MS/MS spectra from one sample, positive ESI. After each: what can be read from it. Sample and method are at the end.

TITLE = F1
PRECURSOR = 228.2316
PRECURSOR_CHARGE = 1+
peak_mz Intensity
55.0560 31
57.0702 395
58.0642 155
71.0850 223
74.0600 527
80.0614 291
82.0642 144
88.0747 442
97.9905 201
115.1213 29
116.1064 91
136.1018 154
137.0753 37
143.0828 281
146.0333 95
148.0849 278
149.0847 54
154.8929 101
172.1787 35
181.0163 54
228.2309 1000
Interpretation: [M+H]+ of C14H29NO; a weak lead is Tetradecanamide, CCCCCCCCCCCCCC(N)=O or something close to it. Estimated probability 0.65. RT 246 s.
Peak assignments: 57.0702 = C4H9+; 58.0642 = C3H8N+; 71.0850 = C5H11+; 74.0600 = C3H8NO+; 82.0642 = C5H8N+; 88.0747 = C4H10NO+; 116.1064 = C6H14NO+; 228.2309 = C14H30NO+ (precursor)
Candidates for C14H29NO [M+H]+, with the chance of each: Tetradecanamide, CCCCCCCCCCCCCC(N)=O 0.43; 4-decylmorpholine, CCCCCCCCCCN1CCOCC1 0.04; NN-Dimethyllauramide, CCCCCCCCCCCC(=O)N(C)C 0.03; not listed 0.50

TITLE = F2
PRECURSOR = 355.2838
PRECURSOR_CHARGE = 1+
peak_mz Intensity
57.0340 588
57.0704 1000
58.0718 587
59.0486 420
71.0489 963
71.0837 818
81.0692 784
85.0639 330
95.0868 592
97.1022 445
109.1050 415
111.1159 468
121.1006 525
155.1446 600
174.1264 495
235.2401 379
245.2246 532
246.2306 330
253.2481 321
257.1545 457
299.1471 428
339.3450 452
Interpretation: Best ion formula, uncertain: C21H39O4+. RT 246 s.

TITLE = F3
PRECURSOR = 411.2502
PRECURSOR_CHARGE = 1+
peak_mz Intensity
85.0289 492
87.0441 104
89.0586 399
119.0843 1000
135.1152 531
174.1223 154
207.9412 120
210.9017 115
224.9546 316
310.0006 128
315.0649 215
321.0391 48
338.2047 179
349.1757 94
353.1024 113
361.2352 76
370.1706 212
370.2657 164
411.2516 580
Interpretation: Best ion formula, uncertain: C24H36NaO4+. This scan alone may not settle the call. RT 247 s.

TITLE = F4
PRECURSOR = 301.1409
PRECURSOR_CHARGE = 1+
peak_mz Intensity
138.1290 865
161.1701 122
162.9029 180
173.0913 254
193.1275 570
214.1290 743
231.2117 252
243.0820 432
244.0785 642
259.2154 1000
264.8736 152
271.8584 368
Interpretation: Best ion formula, uncertain: C16H22NaO4+. This scan alone may not settle the call. Some main peaks are unassigned, so the spectrum may be mixed. RT 251 s.

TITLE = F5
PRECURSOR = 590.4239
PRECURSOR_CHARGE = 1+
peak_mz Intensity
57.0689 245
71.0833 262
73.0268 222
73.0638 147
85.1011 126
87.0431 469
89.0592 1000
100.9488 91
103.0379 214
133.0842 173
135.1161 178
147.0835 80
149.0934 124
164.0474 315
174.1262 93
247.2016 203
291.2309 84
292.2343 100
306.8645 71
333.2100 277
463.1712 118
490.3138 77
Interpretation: Tentatively CCCCCCCCCc1ccc(OCCOCCOCCOCCOCCOCCOCCOCCO)cc1 (C31H56O9, [M+NH4]+). Likely class: Phenol ethers. Estimated probability 0.68. RT 253 s.
Peak assignments: 57.0689 = C4H9+; 73.0638 = C4H9O+; 85.1011 = C6H13+; 87.0431 = C4H7O2+; 103.0379 = C4H7O3+; 135.1161 = C10H15+; 164.0474 = C9H8O3+•; 291.2309 = C19H31O2+
Candidates for C31H56O9 [M+NH4]+, with the chance of each: CCCCCCCCCc1ccc(OCCOCCOCCOCCOCCOCCOCCOCCO)cc1 0.68; not listed 0.32

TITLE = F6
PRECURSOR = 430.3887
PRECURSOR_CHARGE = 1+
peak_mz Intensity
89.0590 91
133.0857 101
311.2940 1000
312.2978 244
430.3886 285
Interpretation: Best ion formula, uncertain: C25H52NO4+. This scan alone may not settle the call. Estimated probability 0.76. RT 256 s.
Peak assignments: 311.2940 = C20H39O2+; 430.3886 = C25H52NO4+ (precursor)

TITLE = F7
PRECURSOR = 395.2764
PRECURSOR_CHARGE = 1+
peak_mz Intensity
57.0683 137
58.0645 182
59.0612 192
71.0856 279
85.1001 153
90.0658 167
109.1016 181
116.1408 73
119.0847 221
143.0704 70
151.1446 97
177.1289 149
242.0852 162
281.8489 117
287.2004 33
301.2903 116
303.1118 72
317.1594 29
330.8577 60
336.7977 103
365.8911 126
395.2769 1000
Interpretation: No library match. No formula scored well. Low-mass fragments fit 143.0704 C7H11O3+, 119.0847 C9H11+, 109.1016 C8H13+, 71.0856 C5H11+, 59.0612 C2H7N2+, 58.0645 C3H8N+. RT 258 s.

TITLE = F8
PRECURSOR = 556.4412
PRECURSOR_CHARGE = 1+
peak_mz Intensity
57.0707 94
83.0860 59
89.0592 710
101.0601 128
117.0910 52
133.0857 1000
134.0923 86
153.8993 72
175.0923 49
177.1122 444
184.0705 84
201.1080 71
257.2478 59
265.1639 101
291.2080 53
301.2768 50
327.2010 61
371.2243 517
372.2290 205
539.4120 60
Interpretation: Likely Octaethylene glycol monododecyl ether, CCCCCCCCCCCCOCCOCCOCCOCCOCCOCCOCCOCCO or a close isomer (C28H58O9, [M+NH4]+). Likely class: Organooxygen compounds. Estimated probability 0.71. RT 260 s.
Peak assignments: 57.0707 = C4H9+; 83.0860 = C6H11+; 89.0592 = C4H9O2+; 101.0601 = C5H9O2+; 117.0910 = C6H13O2+; 133.0857 = C6H13O3+; 177.1122 = C8H17O4+; 257.2478 = C16H33O2+; 265.1639 = C12H25O6+; 327.2010 = C14H31O8+; 539.4120 = C28H59O9+ (NH3 lost)
Candidates for C28H58O9 [M+NH4]+, with the chance of each: Octaethylene glycol monododecyl ether, CCCCCCCCCCCCOCCOCCOCCOCCOCCOCCOCCOCCO 0.71; not listed 0.29

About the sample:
Sample origin: Tunicata
MS platform: 6545 Q-TOF LC/MS
Study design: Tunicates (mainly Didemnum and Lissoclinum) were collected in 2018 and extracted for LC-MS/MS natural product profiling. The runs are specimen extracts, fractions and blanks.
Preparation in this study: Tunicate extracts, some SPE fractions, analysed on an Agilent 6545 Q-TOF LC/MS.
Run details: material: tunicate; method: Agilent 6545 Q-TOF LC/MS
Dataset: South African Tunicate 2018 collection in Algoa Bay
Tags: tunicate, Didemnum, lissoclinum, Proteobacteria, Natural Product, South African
